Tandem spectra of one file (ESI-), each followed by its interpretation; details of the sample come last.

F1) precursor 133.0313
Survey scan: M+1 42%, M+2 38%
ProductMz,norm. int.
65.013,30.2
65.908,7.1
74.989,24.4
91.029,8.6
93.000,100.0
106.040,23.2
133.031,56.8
No confident formula. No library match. RT 17 s. Collision energy 35.

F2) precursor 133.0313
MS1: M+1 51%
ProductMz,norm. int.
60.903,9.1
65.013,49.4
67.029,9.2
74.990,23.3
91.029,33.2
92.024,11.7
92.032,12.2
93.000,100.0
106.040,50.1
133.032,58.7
No confident formula. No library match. RT 90 s. Collision energy 35.

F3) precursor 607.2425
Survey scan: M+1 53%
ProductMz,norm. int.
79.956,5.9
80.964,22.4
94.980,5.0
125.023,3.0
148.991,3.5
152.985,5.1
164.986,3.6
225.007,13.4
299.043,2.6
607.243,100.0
Formula candidates: C34H37F2N2O4S- (80% of fragment height). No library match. RT 96 s. Collision energy 35.

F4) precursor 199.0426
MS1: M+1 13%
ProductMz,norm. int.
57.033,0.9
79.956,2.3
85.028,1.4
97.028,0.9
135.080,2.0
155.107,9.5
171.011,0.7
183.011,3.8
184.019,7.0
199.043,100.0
Small ions: 135.080 C9H11O-, 85.028 C4H5O2-, 57.033 C3H5O-. No confident formula. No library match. RT 97 s. Collision energy 35.

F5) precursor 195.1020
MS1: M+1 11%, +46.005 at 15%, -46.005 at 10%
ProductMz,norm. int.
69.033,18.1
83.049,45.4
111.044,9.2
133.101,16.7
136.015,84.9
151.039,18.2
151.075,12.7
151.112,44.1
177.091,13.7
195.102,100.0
Ion formula C11H15O3-; adduct and structure open. Confidence 1.00. RT 113 s. Collision energy 35.
Assigned peaks: 69.033 C4H5O-; 83.049 C5H7O-; 111.044 C6H7O2- (C5H8O lost); 133.101 C10H13- (CH2O3 lost); 151.039 C8H7O3- (C3H8 lost); 151.075 C9H11O2- (C2H4O lost); 151.112 C10H15O- (CO2 lost); 177.091 C11H13O2- (H2O lost); 195.102 precursor

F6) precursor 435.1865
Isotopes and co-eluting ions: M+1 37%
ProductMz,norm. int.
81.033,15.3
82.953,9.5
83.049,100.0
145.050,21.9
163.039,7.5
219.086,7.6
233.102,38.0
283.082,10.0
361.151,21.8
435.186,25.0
Best ion formula, uncertain: C19H31O11-. Confidence 0.61. RT 115 s. Collision energy 35.
Assigned peaks: 81.033 C5H5O-; 83.049 C5H7O-; 145.050 C6H9O4-; 163.039 C9H7O3-; 435.186 precursor

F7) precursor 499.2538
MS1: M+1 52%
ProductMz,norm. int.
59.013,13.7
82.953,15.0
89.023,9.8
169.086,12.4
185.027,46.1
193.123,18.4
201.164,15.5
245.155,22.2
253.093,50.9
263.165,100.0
Small ions: 89.023 C3H5O3-, 59.013 C2H3O2-. No confident formula. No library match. RT 118 s. Collision energy 35.

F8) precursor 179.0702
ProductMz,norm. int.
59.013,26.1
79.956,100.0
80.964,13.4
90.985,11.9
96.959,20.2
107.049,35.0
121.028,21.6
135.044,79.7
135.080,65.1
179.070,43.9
Best ion formula, uncertain: C10H11O3-. Confidence 0.82. The spectrum may be mixed. RT 120 s. Collision energy 35.
Assigned peaks: 59.013 C2H3O2-; 107.049 C7H7O- (C3H4O2 lost); 121.028 C7H5O2- (C3H6O lost); 135.044 C8H7O2- (C2H4O lost); 135.080 C9H11O- (CO2 lost); 179.070 precursor

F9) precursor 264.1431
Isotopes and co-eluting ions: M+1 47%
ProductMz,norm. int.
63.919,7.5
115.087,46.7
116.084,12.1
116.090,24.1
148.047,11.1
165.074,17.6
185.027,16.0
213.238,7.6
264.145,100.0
Ion formula C14H19N2O3-; adduct and structure open. The selected precursor is its M+1 isotope peak. RT 120 s. Collision energy 35.

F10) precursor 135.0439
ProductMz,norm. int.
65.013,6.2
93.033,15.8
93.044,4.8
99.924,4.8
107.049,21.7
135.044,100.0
Likely formula C8H8O2 ([M-H]-, ion C8H7O2-). Confidence 0.81. The spectrum may be mixed. RT 122 s. Collision energy 35.
Assigned peaks: 93.033 C6H5O- (C2H2O lost); 107.049 C7H7O- (CO lost); 135.044 precursor
Candidates for C8H8O2 [M-H]-, with the chance of each: Phenylacetic acid, O=C(O)Cc1ccccc1: 0.27; 2'-Hydroxyacetophenone, CC(=O)c1ccccc1O: 0.05; none of these: 0.68

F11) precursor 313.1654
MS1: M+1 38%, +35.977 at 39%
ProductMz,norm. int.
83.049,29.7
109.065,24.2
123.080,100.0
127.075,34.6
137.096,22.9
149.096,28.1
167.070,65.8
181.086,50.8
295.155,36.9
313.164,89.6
Small ions: 167.070 C9H11O3-, 149.096 C10H13O-, 137.096 C9H13O-, 127.075 C7H11O2-, 123.080 C8H11O-. No confident formula. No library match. RT 128 s. Collision energy 35.

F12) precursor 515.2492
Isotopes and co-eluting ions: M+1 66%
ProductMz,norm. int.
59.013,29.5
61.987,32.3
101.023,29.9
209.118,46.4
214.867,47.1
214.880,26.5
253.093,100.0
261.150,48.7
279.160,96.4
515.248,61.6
Small ions: 101.023 C4H5O3-, 59.013 C2H3O2-. No confident formula. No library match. RT 131 s. Collision energy 35.

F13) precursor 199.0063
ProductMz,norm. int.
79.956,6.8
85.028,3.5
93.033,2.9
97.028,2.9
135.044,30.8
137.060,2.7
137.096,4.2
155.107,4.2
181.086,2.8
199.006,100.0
Formula candidates: C8H7O4S- (61% of fragment height). If right, neutral C8H8O4S, [M-H]-. Under C8H7O4S-: fragment formulas: 135.044 C8H7O2-, 97.028 C5H5O2-, 93.033 C6H5O-, 85.028 C4H5O2-. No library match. The spectrum may be mixed. RT 139 s. Collision energy 35.

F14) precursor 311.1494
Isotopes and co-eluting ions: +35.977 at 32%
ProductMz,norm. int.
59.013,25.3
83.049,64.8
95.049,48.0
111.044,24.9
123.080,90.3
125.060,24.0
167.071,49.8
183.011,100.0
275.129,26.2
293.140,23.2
Likely formula C16H24O6 ([M-H]-, ion C16H23O6-). Confidence 0.75. RT 141 s. Collision energy 35.
Assigned peaks: 59.013 C2H3O2-; 83.049 C5H7O-; 95.049 C6H7O-; 111.044 C6H7O2-; 123.080 C8H11O-; 125.060 C7H9O2-

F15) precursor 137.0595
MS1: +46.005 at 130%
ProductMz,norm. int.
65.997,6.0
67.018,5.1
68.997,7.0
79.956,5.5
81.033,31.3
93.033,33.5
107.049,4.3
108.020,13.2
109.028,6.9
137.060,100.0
Likely formula C8H10O2 ([M-H]-, ion C8H9O2-). Confidence 0.83. RT 144 s. Collision energy 35.
Assigned peaks: 67.018 C4H3O- (C4H6O lost); 68.997 C3HO2- (C5H8 lost); 81.033 C5H5O- (C3H4O lost); 93.033 C6H5O- (C2H4O lost); 107.049 C7H7O- (CH2O lost); 108.020 C6H4O2-•; 109.028 C6H5O2- (C2H4 lost); 137.060 precursor
Candidates for C8H10O2 [M-H]-, with the chance of each: 4-Hydroxyphenylethanol, OCCc1ccc(O)cc1: 0.14; none of these: 0.86

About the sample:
MS platform: Q Exactive
Preparation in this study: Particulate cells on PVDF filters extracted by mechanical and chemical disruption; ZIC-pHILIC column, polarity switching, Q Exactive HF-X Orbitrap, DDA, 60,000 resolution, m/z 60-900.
Latitude and longitude as deposited: 48.15 N, 123.01 W
Setting: Puget Sound seawater, 8 m depth, summer
Treatment: 13C7,15N-labelled homarine
Method: HILIC negative mode DDA
Dose: 90 nM
Material: marine particulate matter on filter
Time: 96 hours
Study: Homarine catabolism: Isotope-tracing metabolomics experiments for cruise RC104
